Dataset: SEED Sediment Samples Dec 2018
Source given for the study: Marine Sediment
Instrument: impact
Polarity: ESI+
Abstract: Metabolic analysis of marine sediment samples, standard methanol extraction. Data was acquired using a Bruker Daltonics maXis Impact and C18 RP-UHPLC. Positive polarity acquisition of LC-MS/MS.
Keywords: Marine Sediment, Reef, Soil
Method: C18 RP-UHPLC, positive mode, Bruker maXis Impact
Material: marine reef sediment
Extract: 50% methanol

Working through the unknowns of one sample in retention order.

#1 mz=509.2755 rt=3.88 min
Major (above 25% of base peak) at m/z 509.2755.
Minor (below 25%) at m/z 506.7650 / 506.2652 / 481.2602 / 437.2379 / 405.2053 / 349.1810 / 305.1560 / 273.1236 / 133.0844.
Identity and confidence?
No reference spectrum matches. Formula: undetermined.

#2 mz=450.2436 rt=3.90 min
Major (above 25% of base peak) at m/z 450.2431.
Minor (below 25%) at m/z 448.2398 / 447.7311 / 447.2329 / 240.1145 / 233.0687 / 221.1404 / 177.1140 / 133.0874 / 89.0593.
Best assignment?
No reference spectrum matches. Formula: undetermined. Low-mass fragments fit 89.0593 C4H9O2+. Often a marker: 89.0593 (polyethylene glycol unit); isomers are possible.

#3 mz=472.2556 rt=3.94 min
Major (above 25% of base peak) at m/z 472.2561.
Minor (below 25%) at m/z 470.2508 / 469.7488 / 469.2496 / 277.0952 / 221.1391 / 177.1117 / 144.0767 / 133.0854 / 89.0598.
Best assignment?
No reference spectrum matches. Formula: undetermined. Low-mass fragments fit 144.0767 C5H10N3O2+, 133.0854 C6H13O3+, 89.0598 C4H9O2+. Often a marker: 133.0854 (polyethylene glycol unit), 89.0598 (polyethylene glycol unit); isomers are possible.

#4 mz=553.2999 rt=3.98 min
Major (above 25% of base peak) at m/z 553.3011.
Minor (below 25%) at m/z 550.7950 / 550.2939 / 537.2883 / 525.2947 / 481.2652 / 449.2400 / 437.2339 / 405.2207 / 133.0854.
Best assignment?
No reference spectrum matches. Formula: undetermined. Low-mass fragments fit 133.0854 C6H13O3+. Often a marker: 133.0854 (polyethylene glycol unit); isomers are possible.

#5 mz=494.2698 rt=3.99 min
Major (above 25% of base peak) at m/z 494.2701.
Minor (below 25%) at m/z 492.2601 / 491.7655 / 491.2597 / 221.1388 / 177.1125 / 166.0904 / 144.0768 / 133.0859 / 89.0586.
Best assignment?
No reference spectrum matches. Formula: undetermined. Low-mass fragments fit 144.0768 C5H10N3O2+, 133.0859 C6H13O3+. Often a marker: 133.0859 (polyethylene glycol unit); isomers are possible.

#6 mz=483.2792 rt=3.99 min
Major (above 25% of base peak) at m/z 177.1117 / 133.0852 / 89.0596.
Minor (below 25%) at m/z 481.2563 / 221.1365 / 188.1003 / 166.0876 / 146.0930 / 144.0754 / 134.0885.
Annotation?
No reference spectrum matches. Formula: undetermined. Low-mass fragments fit 89.0596 C4H9O2+. Often a marker: 89.0596 (polyethylene glycol unit); isomers are possible.

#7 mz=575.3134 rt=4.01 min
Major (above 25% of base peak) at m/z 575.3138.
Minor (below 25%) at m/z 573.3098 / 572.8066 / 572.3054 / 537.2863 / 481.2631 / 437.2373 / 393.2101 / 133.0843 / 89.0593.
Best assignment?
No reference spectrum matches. Formula: undetermined. Low-mass fragments fit 89.0593 C4H9O2+. Often a marker: 89.0593 (polyethylene glycol unit); isomers are possible.

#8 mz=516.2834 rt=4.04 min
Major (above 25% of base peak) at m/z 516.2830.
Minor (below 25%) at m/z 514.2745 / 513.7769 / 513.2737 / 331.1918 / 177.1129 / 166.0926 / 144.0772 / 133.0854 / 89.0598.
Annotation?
Best ion formula, uncertain: C22H46NO10S+. A better scan would help confirm this.
